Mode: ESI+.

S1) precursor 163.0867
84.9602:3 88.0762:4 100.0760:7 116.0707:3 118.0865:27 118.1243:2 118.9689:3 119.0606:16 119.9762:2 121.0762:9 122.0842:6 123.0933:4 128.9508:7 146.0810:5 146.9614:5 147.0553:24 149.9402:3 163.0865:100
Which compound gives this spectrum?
Likely formula C9H10N2O ([M+H]+, ion C9H11N2O+). It comes off at 0.4 min.

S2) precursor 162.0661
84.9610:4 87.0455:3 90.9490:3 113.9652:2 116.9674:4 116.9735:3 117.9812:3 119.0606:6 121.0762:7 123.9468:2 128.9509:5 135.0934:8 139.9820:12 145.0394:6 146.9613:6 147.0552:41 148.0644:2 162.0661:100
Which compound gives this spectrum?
The ion is C8H8N3O+. This scan alone may not settle the call. It comes off at 0.5 min.

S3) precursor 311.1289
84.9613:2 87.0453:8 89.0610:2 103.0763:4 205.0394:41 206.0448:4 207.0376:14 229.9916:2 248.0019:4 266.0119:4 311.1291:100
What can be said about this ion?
Small ions: 89.0610 C4H9O2+, 87.0453 C4H7O2+. It comes off at 0.5 min.

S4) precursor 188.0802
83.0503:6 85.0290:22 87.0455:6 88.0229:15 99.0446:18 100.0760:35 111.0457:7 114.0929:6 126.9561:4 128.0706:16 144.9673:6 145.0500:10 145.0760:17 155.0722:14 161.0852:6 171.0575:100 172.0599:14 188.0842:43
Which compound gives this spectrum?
Best ion formula, uncertain: C8H11N3NaO+. This ion alone may not settle the call. It comes off at 0.4 min.

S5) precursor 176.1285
88.0770:7[C4H10NO+ (loss of C4H8O2)] 90.9490:9 100.0761:100[C5H10NO+ (loss of C3H8O2)] 101.0794:9 102.0918:18[C5H12NO+ (loss of C3H6O2)] 114.0916:64[C6H12NO+ (loss of C2H6O2)] 115.0997:82 125.0026:20 128.9509:20 130.1244:32[C7H16NO+ (loss of CH2O2)] 133.0779:7 135.0556:19 135.9469:8 146.9632:16 149.0729:8 161.0731:9 172.9529:36 176.1305:35[C8H18NO3+ precursor]
Identity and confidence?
Likely formula C8H17NO3 ([M+H]+, ion C8H18NO3+). (p = 0.81). It comes off at 0.4 min.

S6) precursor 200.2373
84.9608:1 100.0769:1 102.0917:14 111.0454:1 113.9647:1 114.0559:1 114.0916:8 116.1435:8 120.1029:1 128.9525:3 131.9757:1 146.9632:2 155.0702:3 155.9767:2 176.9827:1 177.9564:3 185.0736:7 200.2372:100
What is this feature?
Best ion formula, uncertain: C13H30N+. It comes off at 0.5 min.

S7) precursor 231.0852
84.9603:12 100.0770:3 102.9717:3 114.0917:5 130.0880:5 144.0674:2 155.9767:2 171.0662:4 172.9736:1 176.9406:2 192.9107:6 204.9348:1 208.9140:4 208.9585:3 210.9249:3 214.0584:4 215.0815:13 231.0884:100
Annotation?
Best ion formula, uncertain: C9H12N4NaO2+. This ion alone may not settle the call. It comes off at 0.4 min.

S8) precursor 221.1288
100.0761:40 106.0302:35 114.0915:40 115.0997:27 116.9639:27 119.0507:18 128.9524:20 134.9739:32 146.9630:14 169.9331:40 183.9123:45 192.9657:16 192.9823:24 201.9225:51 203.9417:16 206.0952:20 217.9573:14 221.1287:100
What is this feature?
Best ion formula, uncertain: C12H17N2O2+. This scan alone may not settle the call. Much of the strong signal is not assigned to this ion. It comes off at 0.4 min.

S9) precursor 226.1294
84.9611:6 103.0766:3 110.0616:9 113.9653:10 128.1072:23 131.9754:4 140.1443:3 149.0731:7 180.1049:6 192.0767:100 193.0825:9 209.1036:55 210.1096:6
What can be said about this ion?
Best ion formula, uncertain: C9H16N5O2+. Much of the strong signal is not assigned to this ion. It comes off at 0.4 min.

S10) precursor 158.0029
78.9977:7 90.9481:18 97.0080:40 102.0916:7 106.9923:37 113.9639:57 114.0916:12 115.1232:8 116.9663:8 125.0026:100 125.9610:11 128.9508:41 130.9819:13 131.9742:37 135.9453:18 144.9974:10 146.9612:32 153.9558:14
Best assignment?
Likely inorganic or metal-containing ion. (p = 0.80). It comes off at 0.4 min.

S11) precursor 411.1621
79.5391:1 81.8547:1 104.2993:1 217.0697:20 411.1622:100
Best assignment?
Tentatively 1,4,7,14,17-pentaoxacyclotricosane-8,13,18,23-tetrone, O=C1CCCCC(=O)OCCOC(=O)CCCCC(=O)OCCOCCO1 (C18H28O9, [M+Na]+). This ion alone may not settle the call. (p = 0.60). It comes off at 0.5 min.

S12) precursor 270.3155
84.9610:4 100.1135:4 103.0758:4 114.1294:3 123.0919:16 156.1747:100[C10H22N+] 157.1783:7 186.2217:7[C12H28N+ (loss of C6H12)] 243.1739:4 270.3152:88[C18H40N+ precursor]
What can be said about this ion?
Best ion formula, uncertain: C18H40N+. (p = 0.60). It comes off at 0.4 min.
Ranked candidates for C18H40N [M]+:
- 0.27 dihexyl(dipropyl)azanium, CCCCCC[N+](CCC)(CCC)CCCCCC
- 0.73 something else

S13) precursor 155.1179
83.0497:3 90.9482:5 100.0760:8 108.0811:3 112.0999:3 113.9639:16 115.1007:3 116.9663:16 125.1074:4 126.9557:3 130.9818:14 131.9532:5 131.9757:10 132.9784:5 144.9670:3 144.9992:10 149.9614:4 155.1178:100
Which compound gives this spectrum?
Likely formula C8H14N2O ([M+H]+, ion C8H15N2O+). It comes off at 0.5 min.

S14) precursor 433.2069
83.0497:7[C5H7O+] 111.0443:16[C6H7O2+] 127.0754:5[C7H11O2+] 129.0546:4[C6H9O3+] 155.0701:100 156.0735:11 173.0807:21[C8H13O4+] 217.1068:16[C10H17O5+] 389.1801:8[C18H29O9+ (loss of C2H4O)] 433.2065:32[C20H33O10+ precursor]
Best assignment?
Tentatively 1,4,7,14,17,20-hexaoxacyclohexacosane-8,13,21,26-tetrone, O=C1CCCCC(=O)OCCOCCOC(=O)CCCCC(=O)OCCOCCO1 (C20H32O10, [M+H]+). Likely class: Carboxylic acids and derivatives. (p = 0.67). It comes off at 0.5 min.
Ranked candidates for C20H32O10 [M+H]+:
- 0.67 1,4,7,14,17,20-hexaoxacyclohexacosane-8,13,21,26-tetrone, O=C1CCCCC(=O)OCCOCCOC(=O)CCCCC(=O)OCCOCCO1
- 0.33 something else

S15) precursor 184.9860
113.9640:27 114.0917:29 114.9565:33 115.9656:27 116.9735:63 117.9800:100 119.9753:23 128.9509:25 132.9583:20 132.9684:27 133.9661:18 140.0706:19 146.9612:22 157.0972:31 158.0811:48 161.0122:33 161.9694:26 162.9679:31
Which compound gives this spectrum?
Likely inorganic or metal-containing ion. This scan alone may not settle the call. (p = 0.78). It comes off at 0.4 min.

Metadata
Organism: Homo sapiens
Instrument: Q Exactive
Preparation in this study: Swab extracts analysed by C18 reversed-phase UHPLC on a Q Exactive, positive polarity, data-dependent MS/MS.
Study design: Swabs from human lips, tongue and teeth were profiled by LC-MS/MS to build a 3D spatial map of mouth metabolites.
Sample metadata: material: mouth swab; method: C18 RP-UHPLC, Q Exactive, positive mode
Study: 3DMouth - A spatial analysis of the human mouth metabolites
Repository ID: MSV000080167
